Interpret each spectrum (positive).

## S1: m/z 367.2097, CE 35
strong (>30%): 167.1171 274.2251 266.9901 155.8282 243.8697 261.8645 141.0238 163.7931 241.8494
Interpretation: Ion formula probably C20H31O6+. A better scan would help confirm this. Some main peaks are unassigned, so the spectrum may be mixed. Retention time: 126 s.

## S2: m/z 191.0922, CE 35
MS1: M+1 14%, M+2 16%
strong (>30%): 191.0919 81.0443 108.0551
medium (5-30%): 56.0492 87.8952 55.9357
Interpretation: Ion C9H11N4O+, likely [M+H]+ of C9H10N4O; structure open. (p = 0.73). Retention time: 138 s.
Assigned peaks: 191.0919: C9H11N4O+ (precursor); 108.0551: C5H6N3+ (C4H5NO lost); 81.0443: C4H5N2+; 56.0492: C3H6N+

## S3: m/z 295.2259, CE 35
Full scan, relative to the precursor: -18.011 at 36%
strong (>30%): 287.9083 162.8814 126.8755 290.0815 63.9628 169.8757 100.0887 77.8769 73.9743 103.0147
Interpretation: The ion is C18H31O3+. A better scan would help confirm this. Some main peaks are unassigned, so the spectrum may be mixed. Retention time: 130 s.

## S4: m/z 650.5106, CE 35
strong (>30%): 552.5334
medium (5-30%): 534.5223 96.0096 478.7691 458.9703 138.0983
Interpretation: A weak lead: CerP 35:0;O3, C35H72NO7P, [M+H]+. A better scan would help confirm this. (p = 0.80) The spectrum may be mixed. Retention time: 138 s.
Assigned peaks: 552.5334: C35H70NO3+ (H3PO4 lost)

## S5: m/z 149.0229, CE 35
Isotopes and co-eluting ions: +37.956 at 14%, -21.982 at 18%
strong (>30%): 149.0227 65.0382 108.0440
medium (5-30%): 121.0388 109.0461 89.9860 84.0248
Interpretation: Ion formula probably C8H5O3+. Retention time: 140 s.

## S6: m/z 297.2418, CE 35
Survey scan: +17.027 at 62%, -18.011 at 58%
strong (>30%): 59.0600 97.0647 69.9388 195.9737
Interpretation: The ion is C18H33O3+. A better scan would help confirm this. Some main peaks are unassigned, so the spectrum may be mixed. Retention time: 132 s.

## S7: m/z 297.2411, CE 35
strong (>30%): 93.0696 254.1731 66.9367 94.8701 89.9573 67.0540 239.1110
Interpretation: The ion is C18H33O3+. A better scan would help confirm this. Some main peaks are unassigned, so the spectrum may be mixed. Retention time: 126 s.

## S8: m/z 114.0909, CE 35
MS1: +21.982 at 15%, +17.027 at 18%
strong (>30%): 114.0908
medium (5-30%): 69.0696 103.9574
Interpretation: The ion is C6H12NO+. A better scan would help confirm this. (p = 0.98). Retention time: 137 s.
Assigned peaks: 114.0908: C6H12NO+ (precursor); 69.0696: C5H9+ (CH3NO lost)

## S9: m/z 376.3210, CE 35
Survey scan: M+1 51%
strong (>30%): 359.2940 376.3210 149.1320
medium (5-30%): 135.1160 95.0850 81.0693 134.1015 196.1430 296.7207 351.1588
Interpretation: The ion is C24H42NO2+. Retention time: 134 s.

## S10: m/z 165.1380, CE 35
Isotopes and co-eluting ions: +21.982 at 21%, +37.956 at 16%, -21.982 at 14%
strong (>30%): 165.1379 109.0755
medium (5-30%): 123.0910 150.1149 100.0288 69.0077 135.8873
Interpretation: Ion C10H17N2+, likely [M+H]+ of C10H16N2; structure open. (p = 0.85). Retention time: 133 s.
Ranked candidates for C10H16N2 [M+H]+: 3-Butyl-2,5-dimethylpyrazine, CCCCc1nc(C)cnc1C: 0.18; 2-Isoamyl-6-methylpyrazine, Cc1cncc(CCC(C)C)n1: 0.03; something else: 0.79
Assigned peaks: 165.1379: C10H17N2+ (precursor); 150.1149: C9H14N2+•; 123.0910: C7H11N2+ (C3H6 lost); 109.0755: C6H9N2+ (C4H8 lost)

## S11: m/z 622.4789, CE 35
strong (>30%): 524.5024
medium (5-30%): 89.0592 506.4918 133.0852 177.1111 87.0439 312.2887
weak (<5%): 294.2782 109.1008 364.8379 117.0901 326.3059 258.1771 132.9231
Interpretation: Ion C33H69NO7P+, likely [M+H]+ of C33H68NO7P; structure open. (p = 0.79) The spectrum may be mixed. Retention time: 137 s.
Assigned peaks: 524.5024: C33H66NO3+ (H3PO4 lost); 312.2887: C19H38NO2+; 294.2782: C19H36NO+; 109.1008: C8H13+; 87.0439: C4H7O2+

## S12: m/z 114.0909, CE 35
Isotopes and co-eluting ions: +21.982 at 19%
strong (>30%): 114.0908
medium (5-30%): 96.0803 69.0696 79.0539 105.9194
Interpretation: Ion C6H12NO+, likely [M+H]+ of C6H11NO; structure open. (p = 0.86). Retention time: 130 s.
Ranked candidates: Caprolactam, OC1=NCCCCC1 as [M+H]+: 0.22; Aminocaproic acid, NCCCCCC(=O)O as [M+H-H2O]+: 0.07; Cyclohexanone oxime, ON=C1CCCCC1 as [M+H]+: 0.06; something else: 0.65
Assigned peaks: 114.0908: C6H12NO+ (precursor); 96.0803: C6H10N+ (H2O lost); 79.0539: C6H7+ (H2O + NH3 lost); 69.0696: C5H9+ (CH3NO lost)

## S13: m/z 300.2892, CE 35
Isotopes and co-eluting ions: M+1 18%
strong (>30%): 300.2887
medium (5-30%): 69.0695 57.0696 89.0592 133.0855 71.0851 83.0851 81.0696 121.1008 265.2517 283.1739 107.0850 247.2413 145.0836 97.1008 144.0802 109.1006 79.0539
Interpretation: Ion formula probably C18H38NO2+. (p = 0.87). Retention time: 121 s.
Assigned peaks: 300.2887: C18H38NO2+ (precursor); 265.2517: C18H33O+ (H2O + NH3 lost); 247.2413: C18H31+ (2 H2O + NH3 lost); 121.1008: C9H13+; 109.1006: C8H13+; 107.0850: C8H11+; 97.1008: C7H13+; 83.0851: C6H11+; 81.0696: C6H9+; 79.0539: C6H7+; 71.0851: C5H11+; 69.0695: C5H9+; 57.0696: C4H9+

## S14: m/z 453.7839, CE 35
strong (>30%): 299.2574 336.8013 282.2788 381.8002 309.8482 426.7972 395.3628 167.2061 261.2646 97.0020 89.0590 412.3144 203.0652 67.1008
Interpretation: Reads as inorganic or metal-containing ion. A better scan would help confirm this. (p = 0.78). Retention time: 131 s.

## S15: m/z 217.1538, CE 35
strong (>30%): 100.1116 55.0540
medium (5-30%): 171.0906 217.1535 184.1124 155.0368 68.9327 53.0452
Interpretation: Ion formula probably C10H21N2O3+. (p = 0.52) The spectrum may be mixed. Retention time: 135 s.
Assigned peaks: 217.1535: C10H21N2O3+ (precursor); 100.1116: C6H14N+; 55.0540: C4H7+

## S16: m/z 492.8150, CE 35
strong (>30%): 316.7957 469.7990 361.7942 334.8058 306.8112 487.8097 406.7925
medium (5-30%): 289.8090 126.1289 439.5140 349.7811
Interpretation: Reads as inorganic or metal-containing ion. (p = 0.80). Retention time: 131 s.

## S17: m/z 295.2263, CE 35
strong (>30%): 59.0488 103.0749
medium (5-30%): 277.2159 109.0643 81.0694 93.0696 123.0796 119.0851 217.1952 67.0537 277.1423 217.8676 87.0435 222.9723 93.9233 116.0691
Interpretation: Ion formula probably C18H31O3+. A better scan would help confirm this. (p = 0.89). Retention time: 118 s.
Assigned peaks: 123.0796: C8H11O+; 119.0851: C9H11+; 109.0643: C7H9O+; 103.0749: C5H11O2+; 93.0696: C7H9+; 87.0435: C4H7O2+; 81.0694: C6H9+; 67.0537: C5H7+; 59.0488: C3H7O+

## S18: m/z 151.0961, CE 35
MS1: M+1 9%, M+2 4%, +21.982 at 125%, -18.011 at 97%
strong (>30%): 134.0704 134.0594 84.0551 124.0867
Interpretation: Ion formula probably C6H15O4+. Some main peaks are unassigned, so the spectrum may be mixed. Retention time: 135 s.

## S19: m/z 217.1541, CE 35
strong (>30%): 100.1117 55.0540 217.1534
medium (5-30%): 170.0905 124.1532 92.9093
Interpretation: Ion formula probably C10H21N2O3+. Likely class: Carboxylic acids and derivatives. (p = 0.84) The spectrum may be mixed. Retention time: 139 s.
Assigned peaks: 217.1534: C10H21N2O3+ (precursor); 100.1117: C6H14N+; 55.0540: C4H7+

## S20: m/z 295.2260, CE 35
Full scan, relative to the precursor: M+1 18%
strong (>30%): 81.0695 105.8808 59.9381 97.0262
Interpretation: Ion formula probably C18H31O3+. Some main peaks are unassigned, so the spectrum may be mixed. Retention time: 134 s.

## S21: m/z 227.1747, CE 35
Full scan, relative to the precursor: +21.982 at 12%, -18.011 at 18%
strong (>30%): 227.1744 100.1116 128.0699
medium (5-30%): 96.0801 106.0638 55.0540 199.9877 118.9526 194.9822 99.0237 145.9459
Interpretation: Ion formula probably C12H23N2O2+. (p = 0.73). Retention time: 137 s.
Assigned peaks: 227.1744: C12H23N2O2+ (precursor); 128.0699: C6H10NO2+ (C6H13N lost); 106.0638: C7H8N+; 100.1116: C6H14N+; 96.0801: C6H10N+; 55.0540: C4H7+

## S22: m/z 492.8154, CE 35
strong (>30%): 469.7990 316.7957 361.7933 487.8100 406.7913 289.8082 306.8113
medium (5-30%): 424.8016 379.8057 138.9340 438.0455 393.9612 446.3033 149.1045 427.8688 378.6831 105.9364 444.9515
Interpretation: Reads as inorganic or metal-containing ion. (p = 0.80). Retention time: 135 s.

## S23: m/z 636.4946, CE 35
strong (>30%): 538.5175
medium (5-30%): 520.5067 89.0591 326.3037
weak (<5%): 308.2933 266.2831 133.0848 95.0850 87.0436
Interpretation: Ion C34H71NO7P+, likely [M+H]+ of C34H70NO7P; structure open. Likely class: Sphingolipids. (p = 0.88) The spectrum may be mixed. Retention time: 134 s.
Assigned peaks: 538.5175: C34H68NO3+ (H3PO4 lost); 326.3037: C20H40NO2+; 308.2933: C20H38NO+; 266.2831: C18H36N+

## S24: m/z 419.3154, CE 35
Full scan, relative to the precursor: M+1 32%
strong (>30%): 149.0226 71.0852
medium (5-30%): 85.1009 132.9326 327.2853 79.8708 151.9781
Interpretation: Likely Diisononyl phthalate, CC(C)CCCCCCOC(=O)c1ccccc1C(=O)OCCCCCCC(C)C or a close isomer (C26H42O4, [M+H]+). Likely class: Benzene and substituted derivatives. (p = 0.80). Retention time: 137 s.
Ranked candidates for C26H42O4 [M+H]+: Diisononyl phthalate, CC(C)CCCCCCOC(=O)c1ccccc1C(=O)OCCCCCCC(C)C: 0.20; Bis(3,5,5-trimethylhexyl) phthalate, CC(CCOC(=O)c1ccccc1C(=O)OCCC(C)CC(C)(C)C)CC(C)(C)C: 0.09; bis(2,4-dimethylheptyl) benzene-1,2-dicarboxylate, CCCC(C)CC(C)COC(=O)c1ccccc1C(=O)OCC(C)CC(C)CCC: 0.05; Dinonyl phthalate, CCCCCCCCCOC(=O)c1ccccc1C(=O)OCCCCCCCCC: 0.04; something else: 0.62
Assigned peaks: 149.0226: C8H5O3+; 85.1009: C6H13+; 71.0852: C5H11+

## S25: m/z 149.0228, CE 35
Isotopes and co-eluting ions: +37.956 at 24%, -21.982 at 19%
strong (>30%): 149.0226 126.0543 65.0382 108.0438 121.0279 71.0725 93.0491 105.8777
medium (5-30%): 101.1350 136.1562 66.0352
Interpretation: The ion is C8H5O3+. A better scan would help confirm this. Some main peaks are unassigned, so the spectrum may be mixed. Retention time: 136 s.

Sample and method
Organism or sample type: Homo sapiens
Acquired on: Obitrap ID-X Tribrid
Sample metadata: decomposition stage: Skeletonised; clinical group: deceased body donor; time: 219 days post-mortem; method: HILIC, positive ESI, metabolomics; material: tibial bone
Data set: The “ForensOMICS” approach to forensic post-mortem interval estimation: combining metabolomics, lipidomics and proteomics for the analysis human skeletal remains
